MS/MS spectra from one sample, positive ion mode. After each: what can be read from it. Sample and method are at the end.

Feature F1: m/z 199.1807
Strong (>30%): m/z 61.0113 / 74.0970 [C4H12N+] / 176.9694
Medium (10-30%): m/z 100.0761 [C5H10NO+] / 116.9663 / 199.1808 [C11H23N2O+ precursor]
Weak (<10%): m/z 55.9352 / 72.0450 [C3H6NO+] / 75.1003 / 80.9456 / 83.0861 [C6H11+] / 98.9561 / 128.9511 / 135.9452 / 139.9822 / 142.1595 / 146.9614 / 152.9512 / 154.9668 / 175.9735 / 194.9435
Result: Ion C11H23N2O+, likely [M+H]+ of C11H22N2O; structure open. Likely class: Organic carbonic acids and derivatives. This scan alone may not settle the call. Estimated probability 0.92. tR 52 s.
Possible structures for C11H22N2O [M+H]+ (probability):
  3-cyclohexyl-1,1-diethylurea, CCN(CC)C(=O)NC1CCCCC1 0.16
  not listed 0.84

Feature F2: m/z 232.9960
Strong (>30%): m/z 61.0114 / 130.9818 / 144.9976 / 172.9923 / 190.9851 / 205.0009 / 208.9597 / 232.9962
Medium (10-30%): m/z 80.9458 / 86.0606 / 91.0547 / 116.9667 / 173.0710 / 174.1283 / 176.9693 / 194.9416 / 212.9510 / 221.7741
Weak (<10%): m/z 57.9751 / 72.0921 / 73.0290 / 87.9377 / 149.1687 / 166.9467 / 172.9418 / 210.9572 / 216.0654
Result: Likely inorganic or metal-containing ion. This scan alone may not settle the call. Estimated probability 0.78. tR 52 s.

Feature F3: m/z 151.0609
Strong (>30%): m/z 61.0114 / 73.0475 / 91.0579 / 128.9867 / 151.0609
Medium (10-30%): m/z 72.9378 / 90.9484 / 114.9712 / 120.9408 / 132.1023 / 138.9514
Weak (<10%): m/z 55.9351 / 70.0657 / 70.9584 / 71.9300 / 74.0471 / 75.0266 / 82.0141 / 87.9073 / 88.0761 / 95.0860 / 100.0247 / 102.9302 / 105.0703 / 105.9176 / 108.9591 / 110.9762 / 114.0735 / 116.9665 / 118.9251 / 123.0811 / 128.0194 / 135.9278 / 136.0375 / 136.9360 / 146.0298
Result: Small ions: 88.0761 C4H10NO+. tR 53 s.

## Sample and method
Mass spectrometer: Q Exactive HF
Preparation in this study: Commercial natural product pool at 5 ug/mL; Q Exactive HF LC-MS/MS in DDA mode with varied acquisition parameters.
Material: commercial natural products pool
Dose: 5 ug/mL
Method: DDA, isolation window setting 2
Title: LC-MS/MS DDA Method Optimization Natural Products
Keywords: Natural compounds, Parameters, DDA
Repository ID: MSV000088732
